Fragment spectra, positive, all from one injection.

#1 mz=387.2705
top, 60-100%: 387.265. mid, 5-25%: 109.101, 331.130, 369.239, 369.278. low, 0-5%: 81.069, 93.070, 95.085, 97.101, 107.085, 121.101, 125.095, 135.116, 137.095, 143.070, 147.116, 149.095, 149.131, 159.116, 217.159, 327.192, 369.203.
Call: Low-mass fragments fit 159.116 C12H15+, 149.131 C11H17+, 149.095 C10H13O+, 147.116 C11H15+, 143.070 C7H11O3+, 135.116 C10H15+, 125.095 C8H13O+, 121.101 C9H13+, 109.101 C8H13+, 107.085 C8H11+, 97.101 C7H13+, 95.085 C7H11+, 93.070 C7H9+, 81.069 C6H9+. Formula: undetermined. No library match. RT 9.1 min.

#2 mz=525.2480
top, 60-100%: 138.091 [C8H12NO+], 388.164 [C23H22N3O3+ (C8H11NO lost)]. high, 25-60%: 106.065 [C7H8N+], 132.044 [C8H6NO+], 362.184 [C22H24N3O2+ (C9H9NO2 lost)]. mid, 5-25%: 109.052, 110.059 [C6H8NO+], 225.100, 269.129. low, 0-5%: 81.069, 95.085, 109.100, 123.041, 177.088, 193.082, 207.135, 221.113, 223.129, 235.130, 237.109, 337.233, 369.182.
Call: Ion C31H33N4O4+, likely [M+H]+ of C31H32N4O4; structure open. Class: Benzene and substituted derivatives. Estimated probability 0.82. RT 9.1 min.
Candidates for C31H32N4O4 [M+H]+, with the chance of each: CCOc1ccc(NC(=O)Nc2ccc(Cc3ccc(NC(=O)Nc4ccc(OCC)cc4)cc3)cc2)cc1 (38%) | CCOc1ccccc1NC(=O)Nc1ccc(Cc2ccc(NC(=O)Nc3ccccc3OCC)cc2)cc1 (19%) | other (43%)

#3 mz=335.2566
top, 60-100%: 335.256 [C21H35O3+ precursor]. high, 25-60%: 111.080 [C7H11O+], 317.247 [C21H33O2+ (H2O lost)]. mid, 5-25%: 85.101 [C6H13+], 89.059, 95.085 [C7H11+], 99.080 [C6H11O+], 107.085 [C8H11+], 109.101 [C8H13+], 121.101 [C9H13+], 123.080 [C8H11O+], 123.116 [C9H15+], 135.080 [C9H11O+], 137.096 [C9H13O+ (C12H22O2 lost)], 147.116 [C11H15+ (C10H20O3 lost)], 151.111 [C10H15O+ (C11H20O2 lost)], 161.132 [C12H17+ (C9H18O3 lost)], 187.110, 219.135, 275.200 [C18H27O2+ (C3H8O lost)], 299.236 [C21H31O+ (2 H2O lost)], 317.211.
Call: Ion C21H35O3+, likely [M+H]+ of C21H34O3; structure open. Estimated probability 0.88. RT 9.1 min.

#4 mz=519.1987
top, 60-100%: 106.065 [C7H8N+], 108.080 [C7H10N+], 132.044. high, 25-60%: 412.126 [C22H17F3N3O2+ (C7H9N lost)]. mid, 5-25%: 162.052 [C7H7F3N+], 225.101, 293.089 [C15H12F3N2O+], 332.175, 358.154 [C22H20N3O2+ (C7H6F3N lost)], 459.181. low, 0-5%: 93.057, 239.118, 346.134, 386.146, 413.129, 479.188.
Call: Ion C29H26F3N4O2+, likely [M+H]+ of C29H25F3N4O2; structure open. Estimated probability 0.86. RT 9.5 min.

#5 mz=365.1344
top, 60-100%: 365.134 [C20H22NaO5+ precursor]. mid, 5-25%: 243.098 [C13H16NaO3+ (C7H6O2 lost)]. low, 0-5%: 81.069 [C6H9+], 95.085 [C7H11+], 107.085 [C8H11+], 109.100 [C8H13+], 119.084 [C9H11+], 121.101 [C9H13+], 123.079 [C8H11O+], 123.116 [C9H15+], 133.100 [C10H13+], 135.116 [C10H15+], 137.095 [C9H13O+], 137.132 [C10H17+], 147.115, 149.131, 161.095 [C11H13O+], 263.197, 305.208, 329.245, 333.203, 347.256.
Call: Best ion formula, uncertain: C20H22NaO5+. Estimated probability 0.80. RT 9.6 min.

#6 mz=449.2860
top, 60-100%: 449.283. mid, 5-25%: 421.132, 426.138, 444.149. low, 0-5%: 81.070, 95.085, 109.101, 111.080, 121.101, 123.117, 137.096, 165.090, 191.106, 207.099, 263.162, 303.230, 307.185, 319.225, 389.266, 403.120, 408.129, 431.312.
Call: Low-mass fragments fit 123.117 C9H15+, 121.101 C9H13+, 111.080 C7H11O+, 109.101 C8H13+, 95.085 C7H11+. Formula: undetermined. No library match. RT 9.7 min.

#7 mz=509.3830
top, 60-100%: 89.059, 106.064 [C7H8N+], 130.158 [C8H20N+], 133.085, 354.251, 380.232 [C23H30N3O2+ (C8H19N lost)]. high, 25-60%: 71.086 [C5H11+], 95.085 [C7H11+], 97.101 [C7H13+], 109.101 [C8H13+], 121.101 [C9H13+], 211.093, 299.222 [C18H27N4+]. mid, 5-25%: 107.085 [C8H11+], 122.002, 123.116 [C9H15+], 135.080 [C9H11O+], 135.116 [C10H15+], 137.096 [C9H13O+], 277.216, 321.201, 337.234.
Call: [M+H]+ of C31H48N4O2; best candidate, uncertain: CCCCCCCCNC(=O)Nc1ccc(Cc2ccc(NC(=O)NCCCCCCCC)cc2)cc1. Class: Benzene and substituted derivatives. A better scan would help confirm this. Estimated probability 0.57. RT 10.3 min.
Candidates for C31H48N4O2 [M+H]+, with the chance of each: CCCCCCCCNC(=O)Nc1ccc(Cc2ccc(NC(=O)NCCCCCCCC)cc2)cc1 (57%) | CCCCC(CC)CNC(=O)Nc1ccc(Cc2ccc(NC(=O)NCC(CC)CCCC)cc2)cc1 (3%) | other (40%)

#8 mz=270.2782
top, 60-100%: 270.279 [C17H36NO+ precursor]. high, 25-60%: 158.154 [C9H20NO+ (C8H16 lost)]. low, 0-5%: 57.070, 71.085 [C5H11+ (C12H25NO lost)], 159.157.
Call: Ion C17H36NO+, likely [M+H]+ of C17H35NO; structure open. Estimated probability 0.88. RT 10.6 min.

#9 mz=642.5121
top, 60-100%: 89.059 [C4H9O2+], 133.085 [C6H13O3+]. mid, 5-25%: 57.070 [C4H9+], 71.085 [C5H11+], 73.065 [C4H9O+], 83.085 [C6H11+], 85.101 [C6H13+], 87.044 [C4H7O2+], 97.101 [C7H13+], 107.069 [C4H11O3+], 109.100 [C8H13+], 117.090 [C6H13O2+], 177.111 [C8H17O4+]. low, 0-5%: 97.064, 100.112, 121.100, 123.861, 219.938, 246.109, 313.197, 628.244.
Call: Tentatively CCCCCCCCCCCCCCCOCCOCCOCCOCCOCCOCCOCCOCCOCCO or a related isomer (C33H68O10, [M+NH4]+). Class: Organooxygen compounds. Estimated probability 0.57. RT 10.9 min.
Candidates for C33H68O10 [M+NH4]+, with the chance of each: CCCCCCCCCCCCCCCOCCOCCOCCOCCOCCOCCOCCOCCOCCO (57%) | other (43%)

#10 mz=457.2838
top, 60-100%: 401.222 [C24H34O3P+ (C4H8 lost)]. mid, 5-25%: 345.160 [C20H26O3P+ (C8H16 lost)].
Call: Best ion formula, uncertain: C28H42O3P+. Estimated probability 0.71. RT 10.9 min.
Candidates for C28H41O3P [M+H]+, with the chance of each: CC(C)(C)c1cc(C(C)(C)C)c2op(O)oc3c(C(C)(C)C)cc(C(C)(C)C)cc3c2c1 (27%) | other (73%)

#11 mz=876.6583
top, 60-100%: 89.059 [C4H9O2+], 133.085 [C6H13O3+]. mid, 5-25%: 83.085 [C6H11+], 85.101 [C6H13+], 87.043 [C4H7O2+], 97.100 [C7H13+], 107.070 [C4H11O3+], 117.090 [C6H13O2+], 131.070 [C6H11O3+], 177.111 [C8H17O4+]. low, 0-5%: 57.070, 71.085, 99.116, 111.116 [C8H15+], 113.059, 113.132, 130.085, 151.096, 175.096.
Call: Tentatively CCCCCCCCCCCCCCCCOCCOCCOCCOCCOCCOCCOCCOCCOCCOCCOCCOCCOCCOCCO or a related isomer (C44H90O15, [M+NH4]+). Class: Organooxygen compounds. Estimated probability 0.52. RT 11.0 min.
Candidates for C44H90O15 [M+NH4]+, with the chance of each: CCCCCCCCCCCCCCCCOCCOCCOCCOCCOCCOCCOCCOCCOCCOCCOCCOCCOCCOCCO (43%) | other (57%)

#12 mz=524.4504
top, 60-100%: 89.059, 133.085. mid, 5-25%: 57.070 [C4H9+], 71.085 [C5H11+], 83.085 [C6H11+], 85.101 [C6H13+], 107.069 [C4H11O3+], 117.089, 151.095 [C6H15O4+], 177.112, 283.173. low, 0-5%: 59.937, 81.069, 97.100, 130.085, 164.084, 182.186, 239.148, 272.153, 298.319, 335.044, 519.337.
Call: Tentatively CCCCCCCCCCCCCCCCOCCOCCOCCOCCOCCOCCO or a related isomer (C28H58O7, [M+NH4]+). Class: Organooxygen compounds. Estimated probability 0.63. RT 11.2 min.
Candidates for C28H58O7 [M+NH4]+, with the chance of each: CCCCCCCCCCCCCCCCOCCOCCOCCOCCOCCOCCO (63%) | other (37%)

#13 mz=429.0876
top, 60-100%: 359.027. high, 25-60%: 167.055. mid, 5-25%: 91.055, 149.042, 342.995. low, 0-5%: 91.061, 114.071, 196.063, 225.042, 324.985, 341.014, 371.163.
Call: Reads as siloxane background ion. Estimated probability 0.95. RT 11.3 min.

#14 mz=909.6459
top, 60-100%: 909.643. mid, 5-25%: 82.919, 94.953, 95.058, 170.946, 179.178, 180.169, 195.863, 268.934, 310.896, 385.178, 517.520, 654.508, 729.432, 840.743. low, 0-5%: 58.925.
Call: Best ion formula, uncertain: C46H94NaO15+. Another ion of the same compound would help confirm this. RT 11.5 min.

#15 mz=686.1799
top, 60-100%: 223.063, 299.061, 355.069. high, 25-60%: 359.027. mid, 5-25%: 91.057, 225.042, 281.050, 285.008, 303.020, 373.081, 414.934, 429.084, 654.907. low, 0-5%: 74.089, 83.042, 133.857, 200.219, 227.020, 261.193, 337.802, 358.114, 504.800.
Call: Reads as siloxane background ion. Estimated probability 0.95. RT 12.1 min.

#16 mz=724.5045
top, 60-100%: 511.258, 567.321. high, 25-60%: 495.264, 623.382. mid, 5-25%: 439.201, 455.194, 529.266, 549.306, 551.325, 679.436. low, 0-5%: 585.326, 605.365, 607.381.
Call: Tentative formulas, best first: C44H71NO5P+, score 0.11. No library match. RT 12.1 min.

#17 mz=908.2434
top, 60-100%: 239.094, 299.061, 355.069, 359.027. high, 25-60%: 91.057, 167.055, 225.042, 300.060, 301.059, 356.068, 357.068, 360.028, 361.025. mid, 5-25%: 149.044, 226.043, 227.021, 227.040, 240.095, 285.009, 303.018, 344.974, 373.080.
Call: Reads as siloxane background ion. Estimated probability 0.95. RT 12.4 min.

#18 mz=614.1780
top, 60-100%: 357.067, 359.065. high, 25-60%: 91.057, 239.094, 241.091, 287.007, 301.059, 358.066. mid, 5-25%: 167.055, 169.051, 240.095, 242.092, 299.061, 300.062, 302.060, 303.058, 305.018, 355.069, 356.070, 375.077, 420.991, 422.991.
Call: Formula: undetermined. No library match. RT 13.7 min.

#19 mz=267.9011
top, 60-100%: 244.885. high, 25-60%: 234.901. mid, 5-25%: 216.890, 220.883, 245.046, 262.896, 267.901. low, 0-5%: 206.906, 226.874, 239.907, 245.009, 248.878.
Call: Reads as inorganic or metal-containing ion. Estimated probability 0.80. RT 14.2 min.

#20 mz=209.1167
top, 60-100%: 209.115 [C12H17O3+ precursor]. mid, 5-25%: 100.112, 107.085 [C8H11+ (C4H6O3 lost)], 121.064 [C8H9O+ (C4H8O2 lost)], 121.100 [C9H13+ (C3H4O3 lost)], 127.085, 135.079 [C9H11O+ (C3H6O2 lost)], 139.074 [C8H11O2+ (C4H6O lost)], 139.085, 149.095 [C10H13O+ (C2H4O2 lost)], 151.074 [C9H11O2+ (C3H6O lost)], 163.074 [C10H11O2+ (C2H6O lost)], 163.111 [C11H15O+ (CH2O2 lost)], 167.069 [C9H11O3+ (C3H6 lost)], 167.105 [C10H15O2+ (C2H2O lost)], 167.976, 181.064, 185.987, 191.070, 191.106 [C12H15O2+ (H2O lost)], 191.142, 203.938.
Call: Best ion formula, uncertain: C12H17O3+. Estimated probability 0.81. RT 14.5 min.

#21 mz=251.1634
top, 60-100%: 251.162 [C15H23O3+ precursor]. high, 25-60%: 233.152 [C15H21O2+ (H2O lost)]. mid, 5-25%: 95.085 [C7H11+ (C8H12O3 lost)], 107.085 [C8H11+ (C7H12O3 lost)], 121.101 [C9H13+ (C6H10O3 lost)], 123.116 [C9H15+ (C6H8O3 lost)], 135.080 [C9H11O+ (C6H12O2 lost)], 137.095 [C9H13O+ (C6H10O2 lost)], 163.111 [C11H15O+ (C4H8O2 lost)], 165.089, 173.131 [C13H17+ (C2H6O3 lost)], 191.069, 191.105 [C12H15O2+ (C3H8O lost)], 191.142 [C13H19O+ (C2H4O2 lost)], 193.084 [C11H13O3+ (C4H10 lost)], 195.079, 205.122 [C13H17O2+ (C2H6O lost)], 205.158 [C14H21O+ (CH2O2 lost)], 215.142 [C15H19O+ (2 H2O lost)], 233.079, 233.116, 233.189.
Call: Ion C15H23O3+, likely [M+H]+ of C15H22O3; structure open. Estimated probability 0.72. RT 14.5 min.

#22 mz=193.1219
top, 60-100%: 193.121 [C12H17O2+ precursor]. mid, 5-25%: 123.080 [C8H11O+ (C4H6O lost)], 133.101 [C10H13+ (C2H4O2 lost)], 135.079 [C9H11O+ (C3H6O lost)], 147.080 [C10H11O+ (C2H6O lost)], 147.116 [C11H15+ (CH2O2 lost)], 151.075 [C9H11O2+ (C3H6 lost)], 151.112 [C10H15O+ (C2H2O lost)], 165.053, 165.090 [C10H13O2+ (C2H4 lost)], 165.127 [C11H17O+ (CO lost)], 175.038, 175.075, 175.111 [C12H15O+ (H2O lost)]. low, 0-5%: 105.069 [C8H9+ (C4H8O2 lost)], 119.085 [C9H11+ (C3H6O2 lost)], 133.064 [C9H9O+ (C3H8O lost)], 137.059 [C8H9O2+ (C4H8 lost)], 137.095 [C9H13O+ (C3H4O lost)], 147.043, 149.022, 149.095 [C10H13O+ (C2H4O lost)].
Call: Ion formula C12H17O2+; adduct and structure open. Estimated probability 0.99. RT 14.9 min.

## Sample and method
Source given for the study: environmental samples
MS platform: LTQ Orbitrap Elite
Study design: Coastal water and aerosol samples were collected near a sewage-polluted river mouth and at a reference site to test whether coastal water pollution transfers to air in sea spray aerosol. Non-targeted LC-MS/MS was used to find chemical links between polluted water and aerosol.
Material: sea spray aerosol on filter
Title: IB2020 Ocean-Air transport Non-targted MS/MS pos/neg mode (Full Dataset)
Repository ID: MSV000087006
